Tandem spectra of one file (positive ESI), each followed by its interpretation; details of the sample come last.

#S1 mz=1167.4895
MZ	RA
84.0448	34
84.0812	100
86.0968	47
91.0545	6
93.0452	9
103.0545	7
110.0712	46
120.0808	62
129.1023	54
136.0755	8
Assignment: Fragments with one fitting formula: 120.0808 C8H10N+, 110.0712 C5H8N3+, 103.0545 C8H7+, 93.0452 C5H5N2+, 91.0545 C7H7+, 86.0968 C5H12N+, 84.0812 C5H10N+, 84.0448 C4H6NO+. Commonly read as 120.0808 (phenylalanine immonium), 110.0712 (histidine immonium), 86.0968 (leucine or isoleucine immonium), though other structures fit. Formula: undetermined. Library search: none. Elutes at 372 s.

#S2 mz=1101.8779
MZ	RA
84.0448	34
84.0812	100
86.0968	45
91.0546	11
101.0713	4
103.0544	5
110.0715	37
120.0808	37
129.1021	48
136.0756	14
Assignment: Fragments with one fitting formula: 120.0808 C8H10N+, 110.0715 C5H8N3+, 91.0546 C7H7+, 86.0968 C5H12N+, 84.0812 C5H10N+, 84.0448 C4H6NO+. Commonly read as 120.0808 (phenylalanine immonium), 110.0715 (histidine immonium), 86.0968 (leucine or isoleucine immonium), though other structures fit. Formula: undetermined. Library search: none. Elutes at 373 s.

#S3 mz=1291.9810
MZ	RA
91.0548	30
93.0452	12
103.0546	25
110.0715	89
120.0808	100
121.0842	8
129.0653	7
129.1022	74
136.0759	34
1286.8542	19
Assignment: Fragments with one fitting formula: 129.0653 C5H9N2O2+, 120.0808 C8H10N+, 110.0715 C5H8N3+, 103.0546 C8H7+, 93.0452 C5H5N2+, 91.0548 C7H7+. Commonly read as 120.0808 (phenylalanine immonium), 110.0715 (histidine immonium), 91.0548 (benzyl or tropylium), though other structures fit. Formula: undetermined. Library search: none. Elutes at 374 s.

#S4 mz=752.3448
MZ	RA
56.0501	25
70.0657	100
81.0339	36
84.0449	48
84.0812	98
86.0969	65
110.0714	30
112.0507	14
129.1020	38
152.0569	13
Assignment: Fragments with one fitting formula: 112.0507 C4H6N3O+, 110.0714 C5H8N3+, 86.0969 C5H12N+, 84.0812 C5H10N+, 84.0449 C4H6NO+, 81.0339 C5H5O+, 70.0657 C4H8N+, 56.0501 C3H6N+. Commonly read as 110.0714 (histidine immonium), 86.0969 (leucine or isoleucine immonium), 84.0812 (lysine or pipecolate immonium), though other structures fit. Formula: undetermined. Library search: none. Elutes at 375 s.

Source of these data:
Source: Mus musculus
Mass spectrometer: Q Exactive Plus
This injection: method: C8 column, positive mode, Q Exactive Plus; health: acute Chagas disease; material: oesophagus; treatment: infected, vehicle (water); strain: C3H/HeJ; time: 17 days after infection
Study: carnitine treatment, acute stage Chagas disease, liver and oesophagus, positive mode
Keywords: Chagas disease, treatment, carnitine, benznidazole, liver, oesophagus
